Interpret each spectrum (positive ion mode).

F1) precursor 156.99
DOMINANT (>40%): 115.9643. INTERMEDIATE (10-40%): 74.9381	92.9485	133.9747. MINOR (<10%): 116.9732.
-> Likely inorganic or metal-containing ion. Retention time: 426 s.

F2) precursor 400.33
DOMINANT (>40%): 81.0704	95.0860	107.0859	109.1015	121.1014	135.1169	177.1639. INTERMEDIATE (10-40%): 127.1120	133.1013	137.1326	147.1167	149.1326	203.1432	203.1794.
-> By mass alone: 149.1326 C11H17+, 147.1167 C11H15+, 137.1326 C10H17+, 135.1169 C10H15+, 133.1013 C10H13+, 127.1120 C8H15O+, 109.1015 C8H13+, 107.0859 C8H11+, 95.0860 C7H11+, 81.0704 C6H9+. Retention time: 432 s.

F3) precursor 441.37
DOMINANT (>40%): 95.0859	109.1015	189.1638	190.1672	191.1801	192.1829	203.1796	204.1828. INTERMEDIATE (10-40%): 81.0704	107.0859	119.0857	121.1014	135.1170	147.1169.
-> By mass alone: 147.1169 C11H15+, 135.1170 C10H15+, 119.0857 C9H11+, 109.1015 C8H13+, 107.0859 C8H11+, 95.0859 C7H11+, 81.0704 C6H9+. Retention time: 418 s.

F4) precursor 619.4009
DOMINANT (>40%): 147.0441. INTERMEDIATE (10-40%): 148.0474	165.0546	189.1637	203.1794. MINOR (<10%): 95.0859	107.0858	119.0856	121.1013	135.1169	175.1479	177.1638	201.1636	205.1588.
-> By mass alone: 135.1169 C10H15+, 119.0856 C9H11+, 107.0858 C8H11+, 95.0859 C7H11+. Retention time: 410 s.

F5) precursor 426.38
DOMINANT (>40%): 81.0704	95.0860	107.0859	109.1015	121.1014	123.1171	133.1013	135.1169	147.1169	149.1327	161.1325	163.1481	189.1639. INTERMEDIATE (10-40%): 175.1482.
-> By mass alone: 163.1481 C12H19+, 161.1325 C12H17+, 149.1327 C11H17+, 147.1169 C11H15+, 135.1169 C10H15+, 133.1013 C10H13+, 123.1171 C9H15+, 109.1015 C8H13+, 107.0859 C8H11+, 95.0860 C7H11+, 81.0704 C6H9+. Retention time: 427 s.

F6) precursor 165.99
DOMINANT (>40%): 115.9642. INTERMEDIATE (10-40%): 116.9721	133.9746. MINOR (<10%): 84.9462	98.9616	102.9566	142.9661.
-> Likely inorganic or metal-containing ion. Retention time: 430 s.

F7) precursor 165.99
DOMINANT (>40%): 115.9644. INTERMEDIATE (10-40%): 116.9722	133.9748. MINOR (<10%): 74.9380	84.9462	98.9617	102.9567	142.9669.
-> Likely inorganic or metal-containing ion. Retention time: 425 s.

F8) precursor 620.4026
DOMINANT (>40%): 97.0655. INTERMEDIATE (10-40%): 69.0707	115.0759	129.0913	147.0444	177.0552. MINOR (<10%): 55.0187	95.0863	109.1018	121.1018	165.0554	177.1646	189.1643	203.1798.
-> Best ion formula, uncertain: C39H55O6+. What was isolated is the M+1 isotope of that ion. Retention time: 420 s.

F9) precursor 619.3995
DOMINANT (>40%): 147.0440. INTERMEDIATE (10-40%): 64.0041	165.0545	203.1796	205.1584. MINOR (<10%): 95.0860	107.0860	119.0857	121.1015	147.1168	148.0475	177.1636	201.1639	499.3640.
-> By mass alone: 147.1168 C11H15+, 119.0857 C9H11+, 107.0860 C8H11+, 95.0860 C7H11+. Retention time: 417 s.

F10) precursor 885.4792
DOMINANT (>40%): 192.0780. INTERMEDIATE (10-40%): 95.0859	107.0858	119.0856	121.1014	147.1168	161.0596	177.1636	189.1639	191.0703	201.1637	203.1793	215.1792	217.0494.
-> By mass alone: 147.1168 C11H15+, 119.0856 C9H11+, 107.0858 C8H11+, 95.0859 C7H11+. Retention time: 427 s.

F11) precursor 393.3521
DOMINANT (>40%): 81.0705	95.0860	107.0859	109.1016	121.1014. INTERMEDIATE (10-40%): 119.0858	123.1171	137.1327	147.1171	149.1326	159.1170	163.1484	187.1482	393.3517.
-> By mass alone: 163.1484 C12H19+, 159.1170 C12H15+, 149.1326 C11H17+, 147.1171 C11H15+, 137.1327 C10H17+, 123.1171 C9H15+, 119.0858 C9H11+, 109.1016 C8H13+, 107.0859 C8H11+, 95.0860 C7H11+, 81.0705 C6H9+. Retention time: 426 s.

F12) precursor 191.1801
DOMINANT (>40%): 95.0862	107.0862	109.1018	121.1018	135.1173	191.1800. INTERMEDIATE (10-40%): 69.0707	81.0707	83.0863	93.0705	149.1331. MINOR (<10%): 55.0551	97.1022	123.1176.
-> By mass alone: 149.1331 C11H17+, 135.1173 C10H15+, 123.1176 C9H15+, 109.1018 C8H13+, 107.0862 C8H11+, 95.0862 C7H11+, 93.0705 C7H9+. Retention time: 421 s.

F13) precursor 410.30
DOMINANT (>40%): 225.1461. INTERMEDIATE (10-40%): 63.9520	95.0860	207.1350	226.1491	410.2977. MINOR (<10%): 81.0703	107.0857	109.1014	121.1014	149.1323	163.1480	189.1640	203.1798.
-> By mass alone: 163.1480 C12H19+, 149.1323 C11H17+, 109.1014 C8H13+, 107.0857 C8H11+, 95.0860 C7H11+. Retention time: 417 s.

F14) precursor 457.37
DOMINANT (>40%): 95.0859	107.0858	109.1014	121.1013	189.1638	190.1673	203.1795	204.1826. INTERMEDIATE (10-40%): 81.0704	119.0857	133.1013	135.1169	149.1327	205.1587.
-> By mass alone: 149.1327 C11H17+, 135.1169 C10H15+, 133.1013 C10H13+, 119.0857 C9H11+, 109.1014 C8H13+, 107.0858 C8H11+, 95.0859 C7H11+, 81.0704 C6H9+. Retention time: 428 s.

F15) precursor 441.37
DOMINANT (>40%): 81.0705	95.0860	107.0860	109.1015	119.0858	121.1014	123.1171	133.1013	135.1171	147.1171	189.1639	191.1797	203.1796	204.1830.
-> By mass alone: 147.1171 C11H15+, 135.1171 C10H15+, 133.1013 C10H13+, 123.1171 C9H15+, 119.0858 C9H11+, 109.1015 C8H13+, 107.0860 C8H11+, 95.0860 C7H11+, 81.0705 C6H9+. Retention time: 425 s.

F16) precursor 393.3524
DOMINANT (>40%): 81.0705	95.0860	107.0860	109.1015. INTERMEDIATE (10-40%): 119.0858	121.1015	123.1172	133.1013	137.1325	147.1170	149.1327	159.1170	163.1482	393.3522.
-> By mass alone: 163.1482 C12H19+, 159.1170 C12H15+, 149.1327 C11H17+, 147.1170 C11H15+, 137.1325 C10H17+, 133.1013 C10H13+, 123.1172 C9H15+, 119.0858 C9H11+, 109.1015 C8H13+, 107.0860 C8H11+, 95.0860 C7H11+, 81.0705 C6H9+. Retention time: 422 s.

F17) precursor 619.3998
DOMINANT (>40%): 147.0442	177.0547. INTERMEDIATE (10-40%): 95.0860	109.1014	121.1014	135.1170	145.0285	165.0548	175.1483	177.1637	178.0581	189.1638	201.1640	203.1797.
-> By mass alone: 135.1170 C10H15+, 109.1014 C8H13+, 95.0860 C7H11+. Retention time: 409 s.

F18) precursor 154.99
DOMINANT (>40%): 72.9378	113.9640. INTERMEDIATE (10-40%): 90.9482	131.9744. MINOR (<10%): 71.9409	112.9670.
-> Likely inorganic or metal-containing ion. Retention time: 425 s.

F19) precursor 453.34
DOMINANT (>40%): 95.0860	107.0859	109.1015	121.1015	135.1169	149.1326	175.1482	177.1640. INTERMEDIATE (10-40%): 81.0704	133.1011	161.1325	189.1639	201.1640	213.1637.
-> By mass alone: 161.1325 C12H17+, 149.1326 C11H17+, 135.1169 C10H15+, 133.1011 C10H13+, 109.1015 C8H13+, 107.0859 C8H11+, 95.0860 C7H11+, 81.0704 C6H9+. Retention time: 429 s.

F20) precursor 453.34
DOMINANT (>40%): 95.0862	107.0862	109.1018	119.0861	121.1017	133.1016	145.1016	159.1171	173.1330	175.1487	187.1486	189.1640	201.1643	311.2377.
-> By mass alone: 173.1330 C13H17+, 159.1171 C12H15+, 145.1016 C11H13+, 133.1016 C10H13+, 119.0861 C9H11+, 109.1018 C8H13+, 107.0862 C8H11+, 95.0862 C7H11+. Retention time: 420 s.

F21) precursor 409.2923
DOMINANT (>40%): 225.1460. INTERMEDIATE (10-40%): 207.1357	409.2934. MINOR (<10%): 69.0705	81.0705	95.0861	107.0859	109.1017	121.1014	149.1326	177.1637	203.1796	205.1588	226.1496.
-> By mass alone: 149.1326 C11H17+, 109.1017 C8H13+, 107.0859 C8H11+, 95.0861 C7H11+, 81.0705 C6H9+. Retention time: 413 s.

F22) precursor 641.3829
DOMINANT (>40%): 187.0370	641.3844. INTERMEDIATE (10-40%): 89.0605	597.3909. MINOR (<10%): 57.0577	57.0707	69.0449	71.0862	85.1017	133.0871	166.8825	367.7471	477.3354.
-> By mass alone: 85.1017 C6H13+, 71.0862 C5H11+. Retention time: 410 s.

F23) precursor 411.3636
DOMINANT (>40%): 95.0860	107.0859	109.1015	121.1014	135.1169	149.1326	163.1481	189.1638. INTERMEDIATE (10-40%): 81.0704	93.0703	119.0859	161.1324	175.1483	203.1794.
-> By mass alone: 163.1481 C12H19+, 161.1324 C12H17+, 149.1326 C11H17+, 135.1169 C10H15+, 119.0859 C9H11+, 109.1015 C8H13+, 107.0859 C8H11+, 95.0860 C7H11+, 93.0703 C7H9+, 81.0704 C6H9+. Retention time: 422 s.

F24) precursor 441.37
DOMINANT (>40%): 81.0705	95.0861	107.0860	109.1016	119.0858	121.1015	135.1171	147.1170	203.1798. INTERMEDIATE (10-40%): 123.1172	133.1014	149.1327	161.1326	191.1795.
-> By mass alone: 161.1326 C12H17+, 149.1327 C11H17+, 147.1170 C11H15+, 135.1171 C10H15+, 133.1014 C10H13+, 123.1172 C9H15+, 119.0858 C9H11+, 109.1016 C8H13+, 107.0860 C8H11+, 95.0861 C7H11+, 81.0705 C6H9+. Retention time: 431 s.

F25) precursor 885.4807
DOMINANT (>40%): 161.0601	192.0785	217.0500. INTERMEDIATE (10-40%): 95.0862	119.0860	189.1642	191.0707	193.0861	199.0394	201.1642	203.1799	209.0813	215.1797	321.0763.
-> By mass alone: 119.0860 C9H11+, 95.0862 C7H11+. Retention time: 420 s.

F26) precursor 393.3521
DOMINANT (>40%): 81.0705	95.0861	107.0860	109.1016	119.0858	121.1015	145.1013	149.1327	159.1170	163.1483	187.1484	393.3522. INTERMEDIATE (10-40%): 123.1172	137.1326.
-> By mass alone: 163.1483 C12H19+, 159.1170 C12H15+, 149.1327 C11H17+, 145.1013 C11H13+, 137.1326 C10H17+, 123.1172 C9H15+, 119.0858 C9H11+, 109.1016 C8H13+, 107.0860 C8H11+, 95.0861 C7H11+, 81.0705 C6H9+. Retention time: 419 s.

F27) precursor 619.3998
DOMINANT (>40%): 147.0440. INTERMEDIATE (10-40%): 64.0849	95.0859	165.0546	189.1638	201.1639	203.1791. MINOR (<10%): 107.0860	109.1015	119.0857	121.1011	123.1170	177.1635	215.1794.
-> By mass alone: 123.1170 C9H15+, 119.0857 C9H11+, 109.1015 C8H13+, 107.0860 C8H11+, 95.0859 C7H11+. Retention time: 413 s.

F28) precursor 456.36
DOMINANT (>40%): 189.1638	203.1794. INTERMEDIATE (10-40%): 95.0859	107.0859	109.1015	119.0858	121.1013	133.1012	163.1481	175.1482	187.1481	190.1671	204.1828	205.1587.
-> By mass alone: 163.1481 C12H19+, 133.1012 C10H13+, 119.0858 C9H11+, 109.1015 C8H13+, 107.0859 C8H11+, 95.0859 C7H11+. Retention time: 428 s.

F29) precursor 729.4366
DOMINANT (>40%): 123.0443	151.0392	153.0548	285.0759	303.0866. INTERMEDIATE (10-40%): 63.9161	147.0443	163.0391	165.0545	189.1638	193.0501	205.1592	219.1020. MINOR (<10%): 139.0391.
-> By mass alone: 153.0548 C8H9O3+, 139.0391 C7H7O3+, 123.0443 C7H7O2+. Retention time: 412 s.

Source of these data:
Species: Euphorbiaceae
Instrument: Q-Exactive Plus
Preparation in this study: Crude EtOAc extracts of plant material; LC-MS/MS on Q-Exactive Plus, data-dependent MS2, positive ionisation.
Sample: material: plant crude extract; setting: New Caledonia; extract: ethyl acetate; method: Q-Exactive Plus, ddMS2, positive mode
Title: New Caledonian Euphorbiaceae part2
